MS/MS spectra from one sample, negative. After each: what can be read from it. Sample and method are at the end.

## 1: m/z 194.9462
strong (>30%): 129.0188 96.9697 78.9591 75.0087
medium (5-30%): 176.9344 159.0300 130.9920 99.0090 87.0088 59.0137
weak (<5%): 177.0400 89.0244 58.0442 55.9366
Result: Reads as salt cluster ion (C2H5O6PK-). Estimated probability 0.97. The spectrum may be mixed. Retention time: 586 s. Energy setting: 30.

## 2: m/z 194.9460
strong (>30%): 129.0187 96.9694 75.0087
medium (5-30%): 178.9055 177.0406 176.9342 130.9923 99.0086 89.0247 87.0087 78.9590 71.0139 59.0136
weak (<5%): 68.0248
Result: Reads as salt cluster ion (C2H5O6PK-). Estimated probability 0.97. The spectrum may be mixed. Retention time: 595 s. Energy setting: 30.

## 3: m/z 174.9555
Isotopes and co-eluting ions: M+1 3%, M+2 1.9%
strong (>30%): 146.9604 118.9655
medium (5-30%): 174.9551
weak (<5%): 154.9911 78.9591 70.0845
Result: Reads as inorganic or metal-containing ion. Estimated probability 0.65. Retention time: 576 s. Energy setting: 30.

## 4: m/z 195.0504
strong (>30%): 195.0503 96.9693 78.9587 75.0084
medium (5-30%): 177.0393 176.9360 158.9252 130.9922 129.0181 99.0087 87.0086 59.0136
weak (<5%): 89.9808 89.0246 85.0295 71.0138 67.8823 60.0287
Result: [M-H]- of C6H12O7; probably Gluconic acid, O=C(O)C(O)C(O)C(O)C(O)CO or a near isomer. Some main peaks are unassigned, so the spectrum may be mixed. The spectrum may be mixed. Retention time: 580 s. Energy setting: 30.

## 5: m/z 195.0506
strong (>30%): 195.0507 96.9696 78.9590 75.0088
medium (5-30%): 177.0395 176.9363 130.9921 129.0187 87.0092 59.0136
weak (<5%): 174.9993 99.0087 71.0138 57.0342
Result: [M-H]- of C6H12O7; probably Gluconic acid, O=C(O)C(O)C(O)C(O)C(O)CO or a near isomer. Some main peaks are unassigned, so the spectrum may be mixed. The spectrum may be mixed. Retention time: 576 s. Energy setting: 30.

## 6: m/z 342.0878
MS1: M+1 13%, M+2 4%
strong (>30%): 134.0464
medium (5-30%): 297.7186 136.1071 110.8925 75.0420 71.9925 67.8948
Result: Ion formula probably C12H16N5O5S-. Estimated probability 0.66. Retention time: 592 s. Energy setting: 30.
Peak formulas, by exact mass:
71.9925 = C2H2NS-

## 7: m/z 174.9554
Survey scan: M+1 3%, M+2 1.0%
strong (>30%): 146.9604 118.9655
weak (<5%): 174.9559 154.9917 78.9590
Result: Reads as inorganic or metal-containing ion. Estimated probability 0.65. Retention time: 588 s. Energy setting: 30.

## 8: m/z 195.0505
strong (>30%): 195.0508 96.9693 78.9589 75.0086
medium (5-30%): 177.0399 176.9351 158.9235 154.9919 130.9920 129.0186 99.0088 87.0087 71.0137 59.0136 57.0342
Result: [M-H]- of C6H12O7; probably Gluconic acid, O=C(O)C(O)C(O)C(O)C(O)CO or a near isomer. The spectrum may be mixed. Retention time: 592 s. Energy setting: 30.

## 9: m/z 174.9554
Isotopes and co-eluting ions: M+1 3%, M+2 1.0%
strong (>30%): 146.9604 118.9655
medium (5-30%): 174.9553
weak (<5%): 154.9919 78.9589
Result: Reads as inorganic or metal-containing ion. Estimated probability 0.80. Retention time: 580 s. Energy setting: 30.

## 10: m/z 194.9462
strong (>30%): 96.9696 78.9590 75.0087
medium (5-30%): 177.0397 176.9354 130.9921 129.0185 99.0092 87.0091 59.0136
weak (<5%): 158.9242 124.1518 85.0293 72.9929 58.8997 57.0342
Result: Reads as salt cluster ion (C2H5O6PK-). Estimated probability 0.97. Retention time: 577 s. Energy setting: 30.

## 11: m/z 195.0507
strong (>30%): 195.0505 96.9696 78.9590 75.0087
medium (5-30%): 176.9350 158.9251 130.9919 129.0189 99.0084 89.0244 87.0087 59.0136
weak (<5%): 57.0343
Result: [M-H]- of C6H12O7; probably Gluconic acid, O=C(O)C(O)C(O)C(O)C(O)CO or a near isomer. The spectrum may be mixed. Retention time: 588 s. Energy setting: 30.

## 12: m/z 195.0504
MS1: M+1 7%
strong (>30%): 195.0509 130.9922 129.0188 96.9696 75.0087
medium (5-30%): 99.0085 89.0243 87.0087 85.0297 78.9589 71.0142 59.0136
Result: [M-H]- of C6H12O7; probably Gluconic acid, O=C(O)C(O)C(O)C(O)C(O)CO or a near isomer. Class: Organooxygen compounds. Estimated probability 0.89. Retention time: 596 s. Energy setting: 30.
Structure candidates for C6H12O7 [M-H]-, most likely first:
Gluconic acid, O=C(O)C(O)C(O)C(O)C(O)CO 89%
other 11%
Peak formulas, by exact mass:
59.0136 = C2H3O2-
71.0142 = C3H3O2-
75.0087 = C2H3O3-
85.0297 = C4H5O2-
87.0087 = C3H3O3-
89.0243 = C3H5O3-
99.0085 = C4H3O3- (loss of C2H8O4)
129.0188 = C5H5O4- (loss of CH6O3)
195.0509 = C6H11O7- precursor

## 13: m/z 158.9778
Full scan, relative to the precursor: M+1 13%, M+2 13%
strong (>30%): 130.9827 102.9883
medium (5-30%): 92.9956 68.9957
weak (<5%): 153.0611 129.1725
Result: Reads as magnesium adduct ion (MgC3H3O6-). A better scan would help confirm this. Estimated probability 0.84. Retention time: 593 s. Energy setting: 30.

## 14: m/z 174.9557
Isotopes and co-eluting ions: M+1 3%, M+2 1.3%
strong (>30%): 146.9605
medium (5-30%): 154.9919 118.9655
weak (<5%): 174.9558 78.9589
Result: Reads as inorganic or metal-containing ion. Estimated probability 0.80. Retention time: 592 s. Energy setting: 30.

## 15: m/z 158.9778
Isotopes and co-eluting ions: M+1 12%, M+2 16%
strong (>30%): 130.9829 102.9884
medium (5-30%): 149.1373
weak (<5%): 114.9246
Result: Reads as magnesium adduct ion (MgC3H3O6-). A better scan would help confirm this. Estimated probability 0.84. Retention time: 588 s. Energy setting: 30.

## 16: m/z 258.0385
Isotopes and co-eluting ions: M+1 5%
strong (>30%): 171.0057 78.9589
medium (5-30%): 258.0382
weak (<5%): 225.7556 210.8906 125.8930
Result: Ion formula probably C6H13NO8P-. A better scan would help confirm this. Estimated probability 0.70. Retention time: 574 s. Energy setting: 30.
Structure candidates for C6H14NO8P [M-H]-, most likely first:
glycero-3-phosphoserine, NC(COP(=O)(O)OCC(O)CO)C(=O)O 27%
Glucosamine-1P, NC1C(OP(=O)(O)O)OC(CO)C(O)C1O 5%
other 68%
Peak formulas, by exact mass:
78.9589 = O3P-
171.0057 = C3H8O6P- (loss of C3H5NO2)
258.0382 = C6H13NO8P- precursor

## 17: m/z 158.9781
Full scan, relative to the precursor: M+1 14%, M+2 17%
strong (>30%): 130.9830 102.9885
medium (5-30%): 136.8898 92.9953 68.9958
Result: Reads as magnesium adduct ion (MgC3H3O6-). A better scan would help confirm this. Estimated probability 0.84. Retention time: 584 s. Energy setting: 30.

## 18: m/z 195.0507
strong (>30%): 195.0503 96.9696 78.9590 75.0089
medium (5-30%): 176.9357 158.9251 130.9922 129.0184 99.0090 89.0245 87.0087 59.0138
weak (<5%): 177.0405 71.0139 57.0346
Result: [M-H]- of C6H12O7; probably Gluconic acid, O=C(O)C(O)C(O)C(O)C(O)CO or a near isomer. Some main peaks are unassigned, so the spectrum may be mixed. The spectrum may be mixed. Retention time: 584 s. Energy setting: 30.

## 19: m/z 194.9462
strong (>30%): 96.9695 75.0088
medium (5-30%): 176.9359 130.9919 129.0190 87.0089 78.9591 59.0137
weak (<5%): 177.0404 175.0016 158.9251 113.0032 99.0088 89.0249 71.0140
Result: Reads as salt cluster ion (C2H5O6PK-). Estimated probability 0.97. Retention time: 582 s. Energy setting: 30.

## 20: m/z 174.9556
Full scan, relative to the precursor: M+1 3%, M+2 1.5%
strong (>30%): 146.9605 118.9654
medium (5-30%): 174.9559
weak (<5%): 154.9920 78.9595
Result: Reads as inorganic or metal-containing ion. Estimated probability 0.65. Retention time: 584 s. Energy setting: 30.

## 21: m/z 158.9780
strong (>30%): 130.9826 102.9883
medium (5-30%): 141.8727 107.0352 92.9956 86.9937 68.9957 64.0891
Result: Reads as magnesium adduct ion (MgC3H3O6-). Estimated probability 0.86. Retention time: 579 s. Energy setting: 30.

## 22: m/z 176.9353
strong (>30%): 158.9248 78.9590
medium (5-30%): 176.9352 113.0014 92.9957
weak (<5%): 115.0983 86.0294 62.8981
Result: Reads as inorganic or metal-containing ion. Estimated probability 0.80. Retention time: 585 s. Energy setting: 30.

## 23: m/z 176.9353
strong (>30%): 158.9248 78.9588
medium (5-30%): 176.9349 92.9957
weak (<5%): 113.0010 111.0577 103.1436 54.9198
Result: Reads as inorganic or metal-containing ion. Estimated probability 0.80. Retention time: 590 s. Energy setting: 30.

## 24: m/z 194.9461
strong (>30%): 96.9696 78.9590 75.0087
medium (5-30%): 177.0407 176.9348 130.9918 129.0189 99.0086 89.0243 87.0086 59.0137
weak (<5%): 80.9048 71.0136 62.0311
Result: Reads as salt cluster ion (C2H5O6PK-). Estimated probability 0.97. The spectrum may be mixed. Retention time: 590 s. Energy setting: 30.

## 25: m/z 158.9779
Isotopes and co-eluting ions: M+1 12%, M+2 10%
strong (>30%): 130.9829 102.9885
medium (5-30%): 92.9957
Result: Reads as magnesium adduct ion (MgC3H3O6-). A better scan would help confirm this. Estimated probability 0.84. Retention time: 575 s. Energy setting: 30.

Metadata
Acquired on: Thermo Q Exactive HF hybrid Orbitrap
Study design: HEK293T cells transfected with GFP or SCCPDH-Myc were treated with DMSO or the CF corrector VX-445 to probe the off-target SCCPDH. Untargeted metabolomics tests whether SCCPDH overexpression alters amino acid metabolism and whether VX-445 gives opposite changes.
Sample: run type: pooled QC; chromatography: HILIC; XBridge BEH Amide (100 x 2.1mm,2.5um); material: HEK cells
Data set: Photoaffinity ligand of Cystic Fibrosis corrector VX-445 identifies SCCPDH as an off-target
